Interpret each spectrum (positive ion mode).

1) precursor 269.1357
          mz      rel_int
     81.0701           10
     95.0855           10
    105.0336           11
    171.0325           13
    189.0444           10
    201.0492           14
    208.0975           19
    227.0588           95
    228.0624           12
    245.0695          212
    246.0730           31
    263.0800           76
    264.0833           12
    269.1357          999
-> The ion is C12H22NaO5+. This ion alone may not settle the call. RT 165 s.

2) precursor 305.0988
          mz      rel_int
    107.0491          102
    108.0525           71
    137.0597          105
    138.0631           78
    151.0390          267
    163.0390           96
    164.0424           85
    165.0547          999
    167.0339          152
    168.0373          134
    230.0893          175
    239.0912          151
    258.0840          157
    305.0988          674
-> No confident match or formula. RT 152 s.

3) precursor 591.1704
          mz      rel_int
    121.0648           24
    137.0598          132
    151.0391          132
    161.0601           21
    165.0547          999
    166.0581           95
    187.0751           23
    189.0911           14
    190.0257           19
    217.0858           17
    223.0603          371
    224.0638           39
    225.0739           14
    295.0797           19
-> Ion formula probably C28H31O14+. RT 164 s.
Peak formulas, by exact mass: 151.0391 C8H7O3+; 165.0547 C9H9O3+; 223.0603 C11H11O5+

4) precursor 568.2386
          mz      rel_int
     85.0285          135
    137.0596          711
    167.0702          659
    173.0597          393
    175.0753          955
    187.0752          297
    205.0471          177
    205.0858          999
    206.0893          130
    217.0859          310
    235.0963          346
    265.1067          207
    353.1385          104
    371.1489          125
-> Tentatively Isoeucommin A, COc1cc(C2OCC3C(c4cc(OC)c(O)c(OC)c4)OCC23)ccc1OC1OC(CO)C(O)C(O)C1O or a related isomer (C27H34O12, [M+NH4]+). RT 162 s.
Peak formulas, by exact mass: 85.0285 C4H5O2+; 167.0702 C9H11O3+; 173.0597 C11H9O2+; 175.0753 C11H11O2+; 187.0752 C12H11O2+; 205.0858 C12H13O3+; 217.0859 C13H13O3+; 235.0963 C13H15O4+; 265.1067 C14H17O5+; 371.1489 C21H23O6+ (C6H15NO6 lost)
Candidates for C27H34O12 [M+NH4]+, with the chance of each: Isoeucommin A, COc1cc(C2OCC3C(c4cc(OC)c(O)c(OC)c4)OCC23)ccc1OC1OC(CO)C(O)C(O)C1O: 0.26; Eucommin A, COc1cc(C2OCC3C(c4cc(OC)c(OC5OC(CO)C(O)C(O)C5O)c(OC)c4)OCC23)ccc1O: 0.11; none of these: 0.63

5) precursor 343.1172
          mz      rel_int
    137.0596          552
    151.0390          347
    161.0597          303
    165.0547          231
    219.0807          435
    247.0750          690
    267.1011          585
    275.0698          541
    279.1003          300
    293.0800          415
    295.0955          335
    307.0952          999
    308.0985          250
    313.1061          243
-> Tentatively COc1cc(C2Oc3c(O)cc(C=CC=O)cc3C2CO)ccc1O or a related isomer (C19H18O6, [M+H]+). RT 170 s.
Peak formulas, by exact mass: 151.0390 C8H7O3+ (C11H12O3 lost); 161.0597 C10H9O2+ (C9H10O4 lost); 165.0547 C9H9O3+ (C10H10O3 lost); 219.0807 C16H11O+ (C3H8O5 lost); 247.0750 C17H11O2+ (C2H8O4 lost); 267.1011 C17H15O3+ (C2H4O3 lost); 275.0698 C18H11O3+ (CH8O3 lost); 279.1003 C18H15O3+ (CH2O2 + H2O lost); 293.0800 C18H13O4+ (CH6O2 lost); 295.0955 C18H15O4+ (CH4O2 lost); 307.0952 C19H15O4+ (2 H2O lost); 313.1061 C18H17O5+ (CH2O lost)
Candidates for C19H18O6 [M+H]+, with the chance of each: COc1cc(C2Oc3c(O)cc(C=CC=O)cc3C2CO)ccc1O: 0.18; none of these: 0.82

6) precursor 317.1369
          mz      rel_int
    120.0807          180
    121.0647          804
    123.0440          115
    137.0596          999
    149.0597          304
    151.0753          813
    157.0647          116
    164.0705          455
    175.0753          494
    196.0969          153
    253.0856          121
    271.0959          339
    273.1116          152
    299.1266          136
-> Neutral losses: H2O to 299.1266, C2H6O to 271.0959. Fragments with one fitting formula: 120.0807 C8H10N+. Ranked ion formulas (unconfirmed): C12H22N4O4P+ (97% of fragment height). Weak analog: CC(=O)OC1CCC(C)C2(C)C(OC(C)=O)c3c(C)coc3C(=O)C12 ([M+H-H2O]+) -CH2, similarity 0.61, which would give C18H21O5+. RT 151 s.

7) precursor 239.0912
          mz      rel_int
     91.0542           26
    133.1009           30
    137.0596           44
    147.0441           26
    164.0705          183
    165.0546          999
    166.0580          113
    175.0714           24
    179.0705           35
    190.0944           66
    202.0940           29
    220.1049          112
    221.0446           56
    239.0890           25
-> C12H15O5+; most likely C12H14O5 as [M+H]+. No structure assigned. RT 154 s.
Peak formulas, by exact mass: 165.0546 C9H9O3+ (C3H6O2 lost); 239.0890 C12H15O5+ precursor

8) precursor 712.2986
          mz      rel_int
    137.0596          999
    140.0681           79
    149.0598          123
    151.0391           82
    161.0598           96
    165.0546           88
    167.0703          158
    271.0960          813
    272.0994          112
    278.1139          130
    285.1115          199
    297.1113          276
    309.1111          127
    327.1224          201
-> C37H46NO13+; most likely C37H42O13 as [M+NH4]+. No structure assigned. RT 169 s.
Peak formulas, by exact mass: 149.0598 C9H9O2+; 151.0391 C8H7O3+; 161.0598 C10H9O2+; 165.0546 C9H9O3+; 167.0703 C9H11O3+; 271.0960 C16H15O4+; 278.1139 C15H18O5+•; 285.1115 C17H17O4+; 297.1113 C18H17O4+; 309.1111 C19H17O4+; 327.1224 C19H19O5+

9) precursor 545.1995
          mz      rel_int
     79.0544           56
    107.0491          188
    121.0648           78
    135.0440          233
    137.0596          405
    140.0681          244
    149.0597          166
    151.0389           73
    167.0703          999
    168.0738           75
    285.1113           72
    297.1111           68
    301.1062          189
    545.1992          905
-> C28H33O11+; most likely C28H32O11 as [M+H]+. No structure assigned. RT 160 s.
Peak formulas, by exact mass: 79.0544 C6H7+; 107.0491 C7H7O+; 135.0440 C8H7O2+; 149.0597 C9H9O2+; 151.0389 C8H7O3+; 167.0703 C9H11O3+; 285.1113 C17H17O4+; 297.1111 C18H17O4+; 301.1062 C17H17O5+; 545.1992 C28H33O11+ precursor

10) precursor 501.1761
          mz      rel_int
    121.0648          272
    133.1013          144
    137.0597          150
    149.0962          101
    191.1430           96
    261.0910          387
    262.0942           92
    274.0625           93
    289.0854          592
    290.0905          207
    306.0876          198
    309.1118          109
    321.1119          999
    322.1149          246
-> Ion formula probably C26H29O10+. This ion alone may not settle the call. RT 164 s.
Peak formulas, by exact mass: 133.1013 C10H13+; 149.0962 C10H13O+; 191.1430 C13H19O+; 261.0910 C18H13O2+; 289.0854 C19H13O3+; 306.0876 C19H14O4+•; 309.1118 C19H17O4+ (C7H12O6 lost); 321.1119 C20H17O4+ (C6H12O6 lost)

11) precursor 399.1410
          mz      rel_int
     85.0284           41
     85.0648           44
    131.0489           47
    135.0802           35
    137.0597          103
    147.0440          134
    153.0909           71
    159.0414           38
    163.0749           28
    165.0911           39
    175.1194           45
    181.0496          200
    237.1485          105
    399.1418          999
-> Ion formula probably C20H24NaO7+. A better scan would help confirm this. RT 146 s.
Peak formulas, by exact mass: 85.0284 C4H5O2+; 85.0648 C5H9O+; 131.0489 C9H7O+; 135.0802 C9H11O+; 147.0440 C9H7O2+; 153.0909 C9H13O2+; 159.0414 C8H8NaO2+; 163.0749 C10H11O2+; 165.0911 C10H13O2+; 181.0496 C9H9O4+; 237.1485 C14H21O3+ (C6H3NaO4 lost); 399.1418 C20H24NaO7+ precursor

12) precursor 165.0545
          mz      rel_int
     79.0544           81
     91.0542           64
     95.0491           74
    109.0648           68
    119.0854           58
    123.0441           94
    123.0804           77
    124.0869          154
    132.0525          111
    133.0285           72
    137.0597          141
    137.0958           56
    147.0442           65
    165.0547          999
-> Neutral losses: H2O to 147.0442, CH4O to 133.0285, C2H2O to 123.0441, C3H2O3 to 79.0544. Fragments with one fitting formula: 91.0542 C7H7+, 79.0544 C6H7+. RT 144 s.

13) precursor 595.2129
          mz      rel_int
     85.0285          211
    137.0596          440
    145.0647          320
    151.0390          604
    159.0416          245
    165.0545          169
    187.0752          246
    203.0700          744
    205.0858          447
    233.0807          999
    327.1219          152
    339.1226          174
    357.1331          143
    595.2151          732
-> C30H36NaO11+; most likely C30H36O11 as [M+Na]+. No structure assigned. A better scan would help confirm this. RT 161 s.
Peak formulas, by exact mass: 85.0285 C4H5O2+; 145.0647 C10H9O+; 151.0390 C8H7O3+; 159.0416 C8H8NaO2+; 165.0545 C9H9O3+; 187.0752 C12H11O2+; 203.0700 C12H11O3+; 205.0858 C12H13O3+; 233.0807 C13H13O4+; 339.1226 C20H19O5+; 357.1331 C20H21O6+; 595.2151 C30H36NaO11+ precursor
Candidates for C30H36O11 [M+Na]+, with the chance of each: COc1cc(C(O)C(CO)Oc2ccc(C(O)C(CO)Oc3ccc(C=CCO)cc3OC)cc2OC)ccc1O (in silico): 0.10; COc1cc(C(O)C(CO)Oc2c(OC)cc(C3Oc4c(O)cc(CCCO)cc4C3CO)cc2OC)ccc1O (in silico): 0.05; COc1cc(C(O)C(CO)Oc2ccc(C3OC(c4ccc(O)c(OC)c4)C(CO)C3CO)cc2OC)ccc1O: 0.03; none of these: 0.82

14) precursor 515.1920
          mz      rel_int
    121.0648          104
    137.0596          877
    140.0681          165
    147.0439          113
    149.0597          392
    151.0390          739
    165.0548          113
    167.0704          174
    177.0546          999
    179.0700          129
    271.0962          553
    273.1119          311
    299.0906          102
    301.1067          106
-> C27H31O10+; most likely C27H30O10 as [M+H]+. No structure assigned. RT 155 s.
Peak formulas, by exact mass: 147.0439 C9H7O2+; 149.0597 C9H9O2+; 151.0390 C8H7O3+; 165.0548 C9H9O3+; 167.0704 C9H11O3+; 177.0546 C10H9O3+; 179.0700 C10H11O3+; 271.0962 C16H15O4+; 273.1119 C16H17O4+; 299.0906 C17H15O5+; 301.1067 C17H17O5+
Candidates for C27H30O10 [M+H]+, with the chance of each: COc1cc(C(CO)C(=O)c2ccc(OC(CO)C(O)c3ccc(O)c(OC)c3)c(OC)c2)ccc1O: 0.34; none of these: 0.66

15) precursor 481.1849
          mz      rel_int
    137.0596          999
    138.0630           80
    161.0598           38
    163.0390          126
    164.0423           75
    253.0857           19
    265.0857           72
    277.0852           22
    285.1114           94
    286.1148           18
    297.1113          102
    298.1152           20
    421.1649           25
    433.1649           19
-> C27H29O8+; most likely C27H28O8 as [M+H]+. No structure assigned. RT 157 s.
Peak formulas, by exact mass: 163.0390 C9H7O3+; 265.0857 C17H13O3+; 285.1114 C17H17O4+ (C10H12O4 lost); 297.1113 C18H17O4+ (C9H12O4 lost)

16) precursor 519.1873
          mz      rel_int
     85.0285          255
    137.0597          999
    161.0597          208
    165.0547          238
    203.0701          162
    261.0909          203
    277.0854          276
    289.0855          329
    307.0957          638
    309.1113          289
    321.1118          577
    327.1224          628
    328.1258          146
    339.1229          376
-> Tentatively COc1cc(C2Oc3c(OC)cc(C=CC=O)cc3C2COC2OC(CO)C(O)C(O)C2O)ccc1O or a related isomer (C26H30O11, [M+H]+). RT 163 s.
Peak formulas, by exact mass: 85.0285 C4H5O2+; 161.0597 C10H9O2+; 165.0547 C9H9O3+; 203.0701 C12H11O3+; 261.0909 C18H13O2+; 277.0854 C18H13O3+; 307.0957 C19H15O4+; 309.1113 C19H17O4+; 321.1118 C20H17O4+ (C6H14O7 lost); 327.1224 C19H19O5+ (C7H12O6 lost); 339.1229 C20H19O5+ (C6H12O6 lost)
Candidates for C26H30O11 [M+H]+, with the chance of each: COc1cc(C2Oc3c(OC)cc(C=CC=O)cc3C2COC2OC(CO)C(O)C(O)C2O)ccc1O: 0.20; none of these: 0.80

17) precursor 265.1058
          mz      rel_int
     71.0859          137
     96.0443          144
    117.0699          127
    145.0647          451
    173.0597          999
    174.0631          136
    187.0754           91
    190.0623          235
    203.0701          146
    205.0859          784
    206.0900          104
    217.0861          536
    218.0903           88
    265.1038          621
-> Neutral losses: C2H4O2 to 205.0859. Ranked ion formulas (unconfirmed): C14H17O5+ (78% of fragment height). If C14H17O5+: main product ions: 217.0861 C13H13O3+, 205.0859 C12H13O3+, 203.0701 C12H11O3+, 187.0754 C12H11O2+, 173.0597 C11H9O2+, 145.0647 C10H9O+, 117.0699 C9H9+, 71.0859 C5H11+. RT 150 s.

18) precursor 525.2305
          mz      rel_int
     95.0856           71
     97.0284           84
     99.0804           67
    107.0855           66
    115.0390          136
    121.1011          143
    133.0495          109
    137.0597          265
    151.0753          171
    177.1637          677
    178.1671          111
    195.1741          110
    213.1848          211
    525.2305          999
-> Ion formula probably C24H38NaO11+. This ion alone may not settle the call. RT 154 s.
Peak formulas, by exact mass: 95.0856 C7H11+; 97.0284 C5H5O2+; 99.0804 C6H11O+; 107.0855 C8H11+; 115.0390 C5H7O3+; 121.1011 C9H13+; 133.0495 C5H9O4+; 151.0753 C9H11O2+; 177.1637 C13H21+; 195.1741 C13H23O+; 213.1848 C13H25O2+; 525.2305 C24H38NaO11+ precursor

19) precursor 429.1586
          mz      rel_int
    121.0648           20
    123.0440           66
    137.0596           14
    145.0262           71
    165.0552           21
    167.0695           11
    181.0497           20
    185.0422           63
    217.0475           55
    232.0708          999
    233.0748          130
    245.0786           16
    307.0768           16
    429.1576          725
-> Ranked ion formulas (unconfirmed): C21H25N4O4S+ (100% of fragment height). RT 167 s.

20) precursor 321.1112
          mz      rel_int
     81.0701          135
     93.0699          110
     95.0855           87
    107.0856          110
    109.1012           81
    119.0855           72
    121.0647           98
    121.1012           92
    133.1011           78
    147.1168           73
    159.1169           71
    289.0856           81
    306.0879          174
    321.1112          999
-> C13H17N6O2S+; most likely C13H16N6O2S as [M+H]+. No structure assigned. A better scan would help confirm this. RT 175 s.
Peak formulas, by exact mass: 81.0701 C6H9+; 93.0699 C7H9+; 95.0855 C7H11+; 107.0856 C8H11+; 109.1012 C8H13+; 119.0855 C9H11+; 121.1012 C9H13+; 289.0856 C12H13N6OS+ (CH4O lost); 306.0879 C12H14N6O2S+•; 321.1112 C13H17N6O2S+ precursor
Candidates for C13H16N6O2S [M+H]+, with the chance of each: Cc1cc(C)nc(NC(N)=NS(=O)(=O)c2ccc(N)cc2)n1 (in silico): 0.18; none of these: 0.82

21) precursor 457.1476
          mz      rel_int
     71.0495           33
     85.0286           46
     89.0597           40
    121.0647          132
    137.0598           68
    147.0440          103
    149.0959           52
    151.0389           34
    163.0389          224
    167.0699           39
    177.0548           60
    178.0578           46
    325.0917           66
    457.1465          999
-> Tentatively Ciwujiatone, COc1cc(C(=O)C2COC(c3cc(OC)c(O)c(OC)c3)C2CO)cc(OC)c1O or a related isomer (C22H26O9, [M+Na]+). Class: Furanoid lignans. This ion alone may not settle the call. RT 175 s.
Peak formulas, by exact mass: 71.0495 C4H7O+; 85.0286 C4H5O2+; 89.0597 C4H9O2+; 147.0440 C9H7O2+; 149.0959 C10H13O+; 151.0389 C8H7O3+; 163.0389 C9H7O3+; 167.0699 C9H11O3+; 177.0548 C10H9O3+; 325.0917 C15H17O8+ (C7H9NaO lost); 457.1465 C22H26NaO9+ precursor

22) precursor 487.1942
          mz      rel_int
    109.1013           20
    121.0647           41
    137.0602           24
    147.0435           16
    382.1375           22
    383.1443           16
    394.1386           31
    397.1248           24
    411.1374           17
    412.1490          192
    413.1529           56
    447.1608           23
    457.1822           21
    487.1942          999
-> Ion formula probably C24H32NaO9+. RT 173 s.
Peak formulas, by exact mass: 109.1013 C8H13+; 147.0435 C9H7O2+; 382.1375 C20H23NaO6+•; 383.1443 C20H24NaO6+ (C4H8O3 lost); 397.1248 C20H22NaO7+ (C4H10O2 lost); 447.1608 C21H28NaO9+ (C3H4 lost); 457.1822 C23H30NaO8+ (CH2O lost); 487.1942 C24H32NaO9+ precursor
Candidates for C24H32O9 [M+Na]+, with the chance of each: COc1cc(C2Oc3c(OC)cc(CCCO)cc3C2CO)cc(OC)c1OC(CO)CO: 0.19; COc1cc(C2Oc3c(OC)cc(CCCO)cc3C2CO)cc(CO)c1OC(CO)CO: 0.04; none of these: 0.77

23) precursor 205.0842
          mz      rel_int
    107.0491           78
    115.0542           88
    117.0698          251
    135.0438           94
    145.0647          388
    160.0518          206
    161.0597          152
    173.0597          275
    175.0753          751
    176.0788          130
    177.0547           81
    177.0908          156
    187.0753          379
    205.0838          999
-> Fragments with one fitting formula: 117.0698 C9H9+, 115.0542 C9H7+. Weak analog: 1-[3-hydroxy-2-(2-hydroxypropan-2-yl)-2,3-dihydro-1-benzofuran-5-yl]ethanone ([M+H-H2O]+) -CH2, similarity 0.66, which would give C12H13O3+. RT 149 s.

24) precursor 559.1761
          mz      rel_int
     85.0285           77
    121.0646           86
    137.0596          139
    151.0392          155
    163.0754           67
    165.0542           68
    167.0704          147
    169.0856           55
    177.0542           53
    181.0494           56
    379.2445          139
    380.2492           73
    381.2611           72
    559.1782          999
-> Ion formula probably C26H32NaO12+. A better scan would help confirm this. RT 143 s.
Peak formulas, by exact mass: 85.0285 C4H5O2+; 151.0392 C8H7O3+; 163.0754 C10H11O2+; 165.0542 C9H9O3+; 167.0704 C9H11O3+; 169.0856 C9H13O3+; 177.0542 C10H9O3+; 181.0494 C9H9O4+; 559.1782 C26H32NaO12+ precursor

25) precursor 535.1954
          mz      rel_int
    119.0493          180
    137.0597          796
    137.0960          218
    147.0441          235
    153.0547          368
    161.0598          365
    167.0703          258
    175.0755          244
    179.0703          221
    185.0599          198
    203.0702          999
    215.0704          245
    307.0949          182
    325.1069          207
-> Ion formula probably C30H31O9+. RT 167 s.
Peak formulas, by exact mass: 119.0493 C8H7O+; 137.0960 C9H13O+; 147.0441 C9H7O2+; 153.0547 C8H9O3+; 161.0598 C10H9O2+; 167.0703 C9H11O3+; 175.0755 C11H11O2+; 179.0703 C10H11O3+; 185.0599 C12H9O2+; 203.0702 C12H11O3+; 215.0704 C13H11O3+; 307.0949 C19H15O4+; 325.1069 C19H17O5+
Candidates for C30H30O9 [M+H]+, with the chance of each: COc1cc(C2Oc3c(OC)cc(C4Oc5c(OC)cc(C=CC=O)cc5C4CO)cc3C2CO)ccc1O: 0.20; none of these: 0.80

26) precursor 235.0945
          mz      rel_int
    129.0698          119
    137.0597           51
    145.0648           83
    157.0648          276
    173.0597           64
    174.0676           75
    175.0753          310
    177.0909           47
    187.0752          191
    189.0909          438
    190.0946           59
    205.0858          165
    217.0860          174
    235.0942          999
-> Fragments with one fitting formula: 129.0698 C10H9+. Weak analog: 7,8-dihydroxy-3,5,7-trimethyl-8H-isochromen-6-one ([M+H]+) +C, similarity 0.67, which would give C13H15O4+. RT 156 s.

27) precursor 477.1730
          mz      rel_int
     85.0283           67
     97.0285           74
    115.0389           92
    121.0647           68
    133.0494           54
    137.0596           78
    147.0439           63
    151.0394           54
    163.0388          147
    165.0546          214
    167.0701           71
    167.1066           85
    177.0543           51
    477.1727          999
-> Ion formula probably C22H30NaO10+. This ion alone may not settle the call. RT 179 s.
Peak formulas, by exact mass: 85.0283 C4H5O2+; 97.0285 C5H5O2+; 115.0389 C5H7O3+; 133.0494 C5H9O4+; 147.0439 C9H7O2+; 151.0394 C8H7O3+; 163.0388 C9H7O3+; 165.0546 C9H9O3+; 167.0701 C9H11O3+; 167.1066 C10H15O2+; 177.0543 C10H9O3+; 477.1727 C22H30NaO10+ precursor

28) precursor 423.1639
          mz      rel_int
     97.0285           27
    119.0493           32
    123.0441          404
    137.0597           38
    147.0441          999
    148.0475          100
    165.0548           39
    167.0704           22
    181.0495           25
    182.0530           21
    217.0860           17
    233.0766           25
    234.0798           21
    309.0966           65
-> C21H27O9+; most likely C21H26O9 as [M+H]+. No structure assigned. RT 163 s.
Peak formulas, by exact mass: 123.0441 C7H7O2+; 147.0441 C9H7O2+; 309.0966 C15H17O7+ (C6H10O2 lost)
Candidates for C21H26O9 [M+H]+, with the chance of each: O=C(C=Cc1ccc(O)cc1)OC1C(CO)OC(OC2CC=CCC2O)C(O)C1O (in silico): 0.05; O=C(C=Cc1ccc(O)cc1)OC1C(OC2CC=CCC2O)OC(CO)C(O)C1O: 0.04; O=C(C=Cc1ccc(O)cc1)OC1C(O)C(CO)OC(OC2CC=CCC2O)C1O (in silico): 0.03; none of these: 0.88

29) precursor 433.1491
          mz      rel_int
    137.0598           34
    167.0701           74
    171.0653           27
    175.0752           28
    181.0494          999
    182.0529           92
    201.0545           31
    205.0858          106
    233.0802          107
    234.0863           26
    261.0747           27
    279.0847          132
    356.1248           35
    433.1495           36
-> C22H25O9+; most likely C22H24O9 as [M+H]+. No structure assigned. RT 154 s.
Peak formulas, by exact mass: 167.0701 C9H11O3+; 181.0494 C9H9O4+; 205.0858 C12H13O3+; 233.0802 C13H13O4+; 279.0847 C14H15O6+ (C8H10O3 lost); 433.1495 C22H25O9+ precursor
Candidates for C22H24O9 [M+H]+, with the chance of each: COc1cc(CC2C(=O)OCC2C(=O)c2cc(OC)c(O)c(OC)c2)cc(OC)c1O (in silico): 0.09; COc1cc(C2OC(=O)C3C(c4cc(OC)c(O)c(OC)c4)OCC23)cc(OC)c1O (in silico): 0.05; C=C(C(=O)c1cc(OC)c(O)c(OC)c1)C(CO)C(=O)c1cc(OC)c(O)c(OC)c1: 0.03; none of these: 0.83

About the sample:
Organism or sample type: Mus musculus
MS platform: Q Exactive
Study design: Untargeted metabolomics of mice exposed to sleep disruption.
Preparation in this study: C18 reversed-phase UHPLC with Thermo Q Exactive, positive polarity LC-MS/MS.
Strain: C57BL/6N
Method: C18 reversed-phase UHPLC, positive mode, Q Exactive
Treatment: sleep disruption (group not specified)
Title: ONR MouseStudy
Keywords: Sleep disruption
